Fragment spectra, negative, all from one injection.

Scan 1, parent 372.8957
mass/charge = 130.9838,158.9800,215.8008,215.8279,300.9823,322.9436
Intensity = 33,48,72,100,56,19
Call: Reads as inorganic or metal-containing ion. RT 1.1 min. CE 40.

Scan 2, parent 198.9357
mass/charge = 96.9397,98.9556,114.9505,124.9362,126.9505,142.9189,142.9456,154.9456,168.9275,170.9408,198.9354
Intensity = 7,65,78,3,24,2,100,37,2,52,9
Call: Reads as inorganic or metal-containing ion. RT 1.1 min. CE 40.

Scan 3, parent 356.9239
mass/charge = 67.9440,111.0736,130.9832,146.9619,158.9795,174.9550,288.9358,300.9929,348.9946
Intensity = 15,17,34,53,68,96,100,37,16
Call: Reads as inorganic or metal-containing ion. RT 1.1 min. CE 40.

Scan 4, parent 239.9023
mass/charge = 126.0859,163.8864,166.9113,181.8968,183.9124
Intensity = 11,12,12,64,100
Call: Reads as inorganic or metal-containing ion. RT 1.1 min. CE 40.

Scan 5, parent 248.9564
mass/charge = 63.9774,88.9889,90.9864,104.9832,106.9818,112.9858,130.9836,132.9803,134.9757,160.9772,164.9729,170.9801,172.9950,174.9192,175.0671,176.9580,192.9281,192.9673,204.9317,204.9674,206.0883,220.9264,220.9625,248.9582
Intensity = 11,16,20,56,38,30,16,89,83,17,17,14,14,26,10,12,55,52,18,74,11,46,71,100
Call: Reads as inorganic or metal-containing ion. RT 1.1 min. CE 40.

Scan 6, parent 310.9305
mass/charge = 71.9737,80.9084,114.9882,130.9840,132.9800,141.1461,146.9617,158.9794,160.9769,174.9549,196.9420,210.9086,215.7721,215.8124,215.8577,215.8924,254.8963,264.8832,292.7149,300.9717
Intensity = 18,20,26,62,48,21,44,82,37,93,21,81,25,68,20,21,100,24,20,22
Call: Reads as inorganic or metal-containing ion. The spectrum may be mixed. RT 1.1 min. CE 40.

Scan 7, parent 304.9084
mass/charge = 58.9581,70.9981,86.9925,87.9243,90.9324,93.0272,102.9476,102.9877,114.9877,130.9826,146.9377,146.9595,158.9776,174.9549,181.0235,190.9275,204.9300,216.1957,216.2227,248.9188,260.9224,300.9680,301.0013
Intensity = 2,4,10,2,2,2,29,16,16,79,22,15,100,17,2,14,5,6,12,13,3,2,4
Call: Reads as inorganic or metal-containing ion. RT 1.1 min. CE 40.

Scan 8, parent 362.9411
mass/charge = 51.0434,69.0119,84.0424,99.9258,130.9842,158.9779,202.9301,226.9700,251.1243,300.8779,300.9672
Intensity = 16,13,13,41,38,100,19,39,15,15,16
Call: Reads as inorganic or metal-containing ion. The spectrum may be mixed. RT 1.1 min. CE 40.

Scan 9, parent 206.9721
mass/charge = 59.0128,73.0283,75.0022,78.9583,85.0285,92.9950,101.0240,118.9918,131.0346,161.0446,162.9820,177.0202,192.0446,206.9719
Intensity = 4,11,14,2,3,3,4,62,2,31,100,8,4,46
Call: Losses from the precursor: CO2 to 162.9820. No confident formula. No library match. The spectrum may be mixed. RT 1.1 min. CE 40.

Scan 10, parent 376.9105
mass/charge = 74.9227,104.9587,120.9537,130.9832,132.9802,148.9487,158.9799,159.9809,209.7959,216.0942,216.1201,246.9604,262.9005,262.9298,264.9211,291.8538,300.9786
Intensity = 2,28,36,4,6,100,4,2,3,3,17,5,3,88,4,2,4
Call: Reads as inorganic or metal-containing ion. RT 1.1 min. CE 40.

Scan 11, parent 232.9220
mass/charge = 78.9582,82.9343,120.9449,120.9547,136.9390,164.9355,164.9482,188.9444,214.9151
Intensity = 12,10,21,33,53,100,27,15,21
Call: Reads as inorganic or metal-containing ion. The spectrum may be mixed. RT 1.1 min. CE 40.

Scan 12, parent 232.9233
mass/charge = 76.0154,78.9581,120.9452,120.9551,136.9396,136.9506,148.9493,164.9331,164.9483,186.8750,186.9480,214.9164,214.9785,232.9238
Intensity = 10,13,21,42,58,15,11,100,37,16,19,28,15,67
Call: Reads as inorganic or metal-containing ion. The spectrum may be mixed. RT 1.1 min. CE 40.

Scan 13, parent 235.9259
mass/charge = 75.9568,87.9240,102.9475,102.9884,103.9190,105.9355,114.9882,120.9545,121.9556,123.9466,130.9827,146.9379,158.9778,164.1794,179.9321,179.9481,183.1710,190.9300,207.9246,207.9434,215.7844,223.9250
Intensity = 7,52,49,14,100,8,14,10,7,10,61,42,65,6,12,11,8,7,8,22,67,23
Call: Reads as inorganic or metal-containing ion. RT 1.1 min. CE 40.

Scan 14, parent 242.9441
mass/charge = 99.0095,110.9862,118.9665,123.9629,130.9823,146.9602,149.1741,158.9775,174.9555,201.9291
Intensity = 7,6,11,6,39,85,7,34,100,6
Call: Reads as inorganic or metal-containing ion. RT 1.1 min. CE 40.

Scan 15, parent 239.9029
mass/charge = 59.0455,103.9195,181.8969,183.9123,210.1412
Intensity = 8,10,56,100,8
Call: Reads as iron adduct ion (FeC3H4O7S-). RT 1.1 min. CE 40.

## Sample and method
Source: Triticum aestivum
Mass spectrometer: Thermo Q Exactive HF-X Orbitrap
Preparation in this study: Grains (100 mg) ground in liquid nitrogen, extracted with 80% methanol, diluted to 53% methanol. Hypersil Gold C18 column, 12-min gradient, Q Exactive HF-X, positive and negative polarity.
Extract: 80% methanol
Material: grain
Strain: Zhoumai 22
Method: negative polarity, C18
This injection: cultivar: ZM22
Data set: Comparative untargeted metabolomics analysis the wheat grains in cultivars zhengmai 7698 and zhoumai 22
